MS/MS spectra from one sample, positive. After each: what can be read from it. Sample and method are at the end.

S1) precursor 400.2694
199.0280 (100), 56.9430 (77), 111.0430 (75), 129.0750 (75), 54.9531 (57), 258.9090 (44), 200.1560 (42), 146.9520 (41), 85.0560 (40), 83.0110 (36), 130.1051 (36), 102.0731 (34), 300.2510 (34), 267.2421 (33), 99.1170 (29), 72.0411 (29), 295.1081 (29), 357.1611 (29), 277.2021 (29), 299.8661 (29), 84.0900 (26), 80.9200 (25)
Ion formula probably C21H38NO6+. Some main peaks are unassigned, so the spectrum may be mixed. Observed at 3407 s.

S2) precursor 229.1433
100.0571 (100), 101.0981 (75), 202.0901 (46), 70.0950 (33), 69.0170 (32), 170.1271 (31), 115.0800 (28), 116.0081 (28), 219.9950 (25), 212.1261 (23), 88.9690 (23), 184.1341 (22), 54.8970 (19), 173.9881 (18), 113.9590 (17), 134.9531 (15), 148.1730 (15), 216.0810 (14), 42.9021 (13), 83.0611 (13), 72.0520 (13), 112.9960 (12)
Ion formula probably C12H21O4+. This ion alone may not settle the call. Some main peaks are unassigned, so the spectrum may be mixed. Observed at 3407 s.

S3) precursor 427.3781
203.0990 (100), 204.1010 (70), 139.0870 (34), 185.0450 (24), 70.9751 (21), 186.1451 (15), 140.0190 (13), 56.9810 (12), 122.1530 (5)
The ion is C26H51O4+. A better scan would help confirm this. Some main peaks are unassigned, so the spectrum may be mixed. Observed at 3407 s.

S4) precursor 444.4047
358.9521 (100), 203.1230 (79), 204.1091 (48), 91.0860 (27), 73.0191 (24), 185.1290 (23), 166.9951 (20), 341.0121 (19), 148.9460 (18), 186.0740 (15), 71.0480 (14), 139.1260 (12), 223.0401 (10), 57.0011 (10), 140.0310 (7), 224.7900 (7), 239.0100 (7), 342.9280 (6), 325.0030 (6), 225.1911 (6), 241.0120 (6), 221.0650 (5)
Ion formula probably C26H54NO4+. Some main peaks are unassigned, so the spectrum may be mixed. Observed at 3407 s.

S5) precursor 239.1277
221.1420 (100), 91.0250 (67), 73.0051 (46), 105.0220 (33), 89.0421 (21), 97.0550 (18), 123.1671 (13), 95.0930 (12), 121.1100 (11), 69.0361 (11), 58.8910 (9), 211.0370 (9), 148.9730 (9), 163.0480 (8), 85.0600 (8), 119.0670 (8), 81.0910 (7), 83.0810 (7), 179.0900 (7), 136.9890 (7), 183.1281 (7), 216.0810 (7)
Ion formula probably C13H19O4+. A better scan would help confirm this. Some main peaks are unassigned, so the spectrum may be mixed. Observed at 3407 s.

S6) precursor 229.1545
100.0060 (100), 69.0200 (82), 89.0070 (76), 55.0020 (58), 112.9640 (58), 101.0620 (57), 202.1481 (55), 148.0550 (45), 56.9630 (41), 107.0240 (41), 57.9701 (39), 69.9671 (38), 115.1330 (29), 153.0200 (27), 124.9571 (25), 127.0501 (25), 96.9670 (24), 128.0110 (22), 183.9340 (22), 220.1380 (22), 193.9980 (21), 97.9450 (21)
Ion formula probably C11H21N2O3+. A better scan would help confirm this. Some main peaks are unassigned, so the spectrum may be mixed. Observed at 3407 s.

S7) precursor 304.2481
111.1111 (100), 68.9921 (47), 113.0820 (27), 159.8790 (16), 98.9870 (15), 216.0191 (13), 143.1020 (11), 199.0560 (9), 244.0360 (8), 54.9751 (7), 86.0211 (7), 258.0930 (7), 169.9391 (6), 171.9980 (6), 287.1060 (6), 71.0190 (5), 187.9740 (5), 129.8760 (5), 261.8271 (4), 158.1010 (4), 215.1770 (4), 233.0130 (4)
The ion is C16H34NO4+. A better scan would help confirm this. Some main peaks are unassigned, so the spectrum may be mixed. Observed at 3407 s.

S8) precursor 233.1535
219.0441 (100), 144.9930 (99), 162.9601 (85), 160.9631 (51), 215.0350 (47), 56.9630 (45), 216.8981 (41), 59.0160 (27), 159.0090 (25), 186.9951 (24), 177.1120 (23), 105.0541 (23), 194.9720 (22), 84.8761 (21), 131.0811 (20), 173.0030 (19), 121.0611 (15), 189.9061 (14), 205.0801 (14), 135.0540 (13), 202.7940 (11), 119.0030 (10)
No confident match or formula. Observed at 3407 s.

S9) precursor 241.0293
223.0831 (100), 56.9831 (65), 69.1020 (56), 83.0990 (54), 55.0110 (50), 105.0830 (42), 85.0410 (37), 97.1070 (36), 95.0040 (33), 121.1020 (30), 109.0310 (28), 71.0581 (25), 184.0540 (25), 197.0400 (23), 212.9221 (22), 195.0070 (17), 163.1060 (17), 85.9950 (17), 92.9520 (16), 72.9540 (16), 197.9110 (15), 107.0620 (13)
Precursor loses CO2 to 197.0400. Observed at 3408 s.

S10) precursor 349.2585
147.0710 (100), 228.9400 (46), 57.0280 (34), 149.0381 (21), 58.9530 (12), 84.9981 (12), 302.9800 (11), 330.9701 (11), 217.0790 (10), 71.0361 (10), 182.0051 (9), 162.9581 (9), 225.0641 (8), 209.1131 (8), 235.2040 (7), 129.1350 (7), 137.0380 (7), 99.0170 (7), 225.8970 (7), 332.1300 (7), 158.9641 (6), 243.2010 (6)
Ion formula probably C18H37O6+. A better scan would help confirm this. Some main peaks are unassigned, so the spectrum may be mixed. Observed at 3408 s.

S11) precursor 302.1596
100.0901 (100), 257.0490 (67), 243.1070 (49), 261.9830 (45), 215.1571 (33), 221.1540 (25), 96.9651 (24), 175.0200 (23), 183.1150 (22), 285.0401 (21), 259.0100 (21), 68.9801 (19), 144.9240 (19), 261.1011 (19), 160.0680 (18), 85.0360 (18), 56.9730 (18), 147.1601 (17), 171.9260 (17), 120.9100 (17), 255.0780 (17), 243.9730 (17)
The ion is C14H24NO6+. A better scan would help confirm this. Some main peaks are unassigned, so the spectrum may be mixed. Observed at 3408 s.

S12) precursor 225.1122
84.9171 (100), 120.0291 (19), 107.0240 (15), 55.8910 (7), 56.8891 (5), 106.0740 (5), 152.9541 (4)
The ion is C12H17O4+. A better scan would help confirm this. Some main peaks are unassigned, so the spectrum may be mixed. Observed at 3408 s.

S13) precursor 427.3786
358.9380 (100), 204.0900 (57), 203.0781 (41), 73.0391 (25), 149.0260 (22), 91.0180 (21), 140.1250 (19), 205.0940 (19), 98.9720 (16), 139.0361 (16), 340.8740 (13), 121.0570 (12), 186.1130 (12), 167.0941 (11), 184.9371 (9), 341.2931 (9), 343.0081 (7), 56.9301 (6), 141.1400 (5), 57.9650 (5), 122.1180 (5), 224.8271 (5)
Ion formula probably C26H51O4+. A better scan would help confirm this. Some main peaks are unassigned, so the spectrum may be mixed. Observed at 3408 s.

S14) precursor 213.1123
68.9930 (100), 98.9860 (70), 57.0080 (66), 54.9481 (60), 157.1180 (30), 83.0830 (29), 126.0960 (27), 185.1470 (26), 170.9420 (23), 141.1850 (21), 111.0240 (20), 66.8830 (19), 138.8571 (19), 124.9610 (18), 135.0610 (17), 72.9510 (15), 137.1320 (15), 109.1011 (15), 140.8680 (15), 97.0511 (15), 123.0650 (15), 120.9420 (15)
No annotation. Observed at 3408 s.

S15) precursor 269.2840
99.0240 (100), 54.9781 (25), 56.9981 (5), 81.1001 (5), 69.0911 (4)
Ion formula probably C18H37O+. A better scan would help confirm this. Observed at 3408 s.

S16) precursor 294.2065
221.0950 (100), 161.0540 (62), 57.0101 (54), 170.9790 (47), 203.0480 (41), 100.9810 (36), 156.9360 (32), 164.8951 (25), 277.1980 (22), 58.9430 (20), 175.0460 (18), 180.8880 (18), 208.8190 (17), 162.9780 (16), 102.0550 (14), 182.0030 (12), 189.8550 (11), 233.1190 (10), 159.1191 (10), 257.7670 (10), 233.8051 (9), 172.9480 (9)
Ion formula probably C17H28NO3+. Some main peaks are unassigned, so the spectrum may be mixed. Observed at 3408 s.

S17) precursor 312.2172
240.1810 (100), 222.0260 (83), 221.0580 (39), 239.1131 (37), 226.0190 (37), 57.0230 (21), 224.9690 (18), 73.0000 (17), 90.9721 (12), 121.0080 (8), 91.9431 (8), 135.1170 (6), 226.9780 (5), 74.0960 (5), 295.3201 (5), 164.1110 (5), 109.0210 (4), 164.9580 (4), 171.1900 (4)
Ion formula probably C17H30NO4+. This ion alone may not settle the call. Some main peaks are unassigned, so the spectrum may be mixed. Observed at 3409 s.

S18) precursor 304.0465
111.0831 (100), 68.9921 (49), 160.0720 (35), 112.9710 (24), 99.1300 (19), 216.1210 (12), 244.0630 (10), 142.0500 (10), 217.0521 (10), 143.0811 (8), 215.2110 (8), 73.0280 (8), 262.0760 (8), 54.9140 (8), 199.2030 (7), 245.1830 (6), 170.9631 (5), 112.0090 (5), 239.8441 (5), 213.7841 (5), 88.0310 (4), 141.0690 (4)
Not annotated. Observed at 3409 s.

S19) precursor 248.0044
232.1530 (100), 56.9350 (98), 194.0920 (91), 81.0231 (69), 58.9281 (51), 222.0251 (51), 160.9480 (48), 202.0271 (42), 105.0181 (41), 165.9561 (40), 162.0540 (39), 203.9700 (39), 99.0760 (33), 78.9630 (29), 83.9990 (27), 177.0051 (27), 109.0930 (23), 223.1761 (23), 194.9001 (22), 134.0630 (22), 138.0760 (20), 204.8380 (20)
Unassigned. Observed at 3409 s.

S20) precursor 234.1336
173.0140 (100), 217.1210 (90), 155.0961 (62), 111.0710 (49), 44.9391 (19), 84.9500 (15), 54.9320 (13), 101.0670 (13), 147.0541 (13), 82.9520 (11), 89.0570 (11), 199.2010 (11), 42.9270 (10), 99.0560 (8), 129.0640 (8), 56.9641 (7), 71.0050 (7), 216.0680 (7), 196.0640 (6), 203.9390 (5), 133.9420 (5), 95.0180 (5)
Ion formula probably C10H20NO5+. Some main peaks are unassigned, so the spectrum may be mixed. Observed at 3409 s.

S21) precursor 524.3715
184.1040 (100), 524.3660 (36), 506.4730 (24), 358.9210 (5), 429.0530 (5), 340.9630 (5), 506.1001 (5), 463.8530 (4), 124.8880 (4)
Ion formula probably C26H55NO7P+. A better scan would help confirm this. Some main peaks are unassigned, so the spectrum may be mixed. Observed at 3409 s.

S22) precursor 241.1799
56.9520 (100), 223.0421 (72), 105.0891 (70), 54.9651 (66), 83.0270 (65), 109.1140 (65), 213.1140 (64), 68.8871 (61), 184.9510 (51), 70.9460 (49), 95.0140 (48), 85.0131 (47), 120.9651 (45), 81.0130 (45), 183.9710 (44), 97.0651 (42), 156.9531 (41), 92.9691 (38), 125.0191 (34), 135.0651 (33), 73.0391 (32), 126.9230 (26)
Ion formula probably C14H25O3+. A better scan would help confirm this. Some main peaks are unassigned, so the spectrum may be mixed. Observed at 3410 s.

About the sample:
Source: Homo sapiens
Instrument: Orbitrap Eclipse
This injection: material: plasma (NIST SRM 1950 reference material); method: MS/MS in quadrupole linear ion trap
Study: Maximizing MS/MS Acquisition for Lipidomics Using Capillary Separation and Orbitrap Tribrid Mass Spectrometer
